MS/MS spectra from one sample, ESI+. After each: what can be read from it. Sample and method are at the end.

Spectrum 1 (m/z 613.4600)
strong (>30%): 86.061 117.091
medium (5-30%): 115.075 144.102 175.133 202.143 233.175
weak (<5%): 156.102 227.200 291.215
Small ions: 117.091 C6H13O2+, 115.075 C6H11O2+, 86.061 C4H8NO+. Retention time: 9.9 min.

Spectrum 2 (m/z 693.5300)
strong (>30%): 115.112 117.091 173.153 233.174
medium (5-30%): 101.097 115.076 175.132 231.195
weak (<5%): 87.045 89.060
Small ions: 117.091 C6H13O2+, 115.112 C7H15O+, 115.076 C6H11O2+, 101.097 C6H13O+. Retention time: 10.0 min.

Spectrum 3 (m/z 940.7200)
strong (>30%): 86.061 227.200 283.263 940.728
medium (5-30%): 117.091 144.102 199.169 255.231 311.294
Small ions: 144.102 C7H14NO2+, 117.091 C6H13O2+, 86.061 C4H8NO+. Retention time: 10.3 min.

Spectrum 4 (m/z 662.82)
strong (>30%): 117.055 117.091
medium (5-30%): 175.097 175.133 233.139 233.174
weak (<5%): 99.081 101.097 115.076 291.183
Small ions: 117.091 C6H13O2+, 117.055 C5H9O3+. Retention time: 10.4 min.

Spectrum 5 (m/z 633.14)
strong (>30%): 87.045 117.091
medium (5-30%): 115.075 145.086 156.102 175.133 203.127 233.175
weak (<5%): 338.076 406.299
Small ions: 115.075 C6H11O2+, 87.045 C4H7O2+. Retention time: 10.7 min.

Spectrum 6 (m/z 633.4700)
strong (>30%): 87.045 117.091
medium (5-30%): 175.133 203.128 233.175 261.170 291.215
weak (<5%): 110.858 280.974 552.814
Small ions: 117.091 C6H13O2+, 87.045 C4H7O2+. Retention time: 10.8 min.

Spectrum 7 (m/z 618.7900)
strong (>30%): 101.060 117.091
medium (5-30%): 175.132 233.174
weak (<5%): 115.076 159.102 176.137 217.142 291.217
Small ions: 117.091 C6H13O2+, 101.060 C5H9O2+. Retention time: 10.8 min.

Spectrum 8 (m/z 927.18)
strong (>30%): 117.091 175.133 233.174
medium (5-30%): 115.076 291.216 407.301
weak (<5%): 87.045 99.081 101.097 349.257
Small ions: 117.091 C6H13O2+, 115.076 C6H11O2+. Retention time: 10.8 min.

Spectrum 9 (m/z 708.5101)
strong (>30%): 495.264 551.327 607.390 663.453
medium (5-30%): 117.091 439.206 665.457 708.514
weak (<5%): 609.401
Small ions: 117.091 C6H13O2+. Retention time: 10.9 min.

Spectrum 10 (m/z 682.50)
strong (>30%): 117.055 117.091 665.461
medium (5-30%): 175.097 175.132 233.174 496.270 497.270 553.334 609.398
Small ions: 117.091 C6H13O2+, 117.055 C5H9O3+. Retention time: 11.0 min.

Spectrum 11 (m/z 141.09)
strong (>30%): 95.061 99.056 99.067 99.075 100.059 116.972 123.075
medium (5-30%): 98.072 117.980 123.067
Small ions: 99.056 C4H7N2O+, 95.061 C5H7N2+. Retention time: 11.1 min.

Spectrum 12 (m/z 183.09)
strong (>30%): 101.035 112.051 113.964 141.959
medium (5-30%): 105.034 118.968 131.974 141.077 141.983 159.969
Not annotated. Retention time: 11.1 min.

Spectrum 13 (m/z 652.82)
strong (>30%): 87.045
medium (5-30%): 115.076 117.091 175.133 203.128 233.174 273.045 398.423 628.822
Small ions: 117.091 C6H13O2+, 115.076 C6H11O2+, 87.045 C4H7O2+. Retention time: 11.3 min.

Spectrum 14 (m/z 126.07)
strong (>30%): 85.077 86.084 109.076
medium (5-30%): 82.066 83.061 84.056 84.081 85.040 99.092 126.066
No annotation. Retention time: 11.4 min.

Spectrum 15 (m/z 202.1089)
strong (>30%): 161.082 202.109
medium (5-30%): 114.957 120.056 162.090 178.959 179.093
weak (<5%): 132.968 134.072 175.098
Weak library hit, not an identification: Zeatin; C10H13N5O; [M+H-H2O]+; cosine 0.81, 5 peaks. Small ions: 120.056 C6H6N3+. Retention time: 11.5 min.

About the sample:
Species: Homo sapiens
Mass spectrometer: Q Exactive
Study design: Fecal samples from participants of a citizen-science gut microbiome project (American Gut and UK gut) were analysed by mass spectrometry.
Material: feces
Method: Q Exactive
Title: AMG SeedGrant
Keywords: fecal, American gut, uk gut
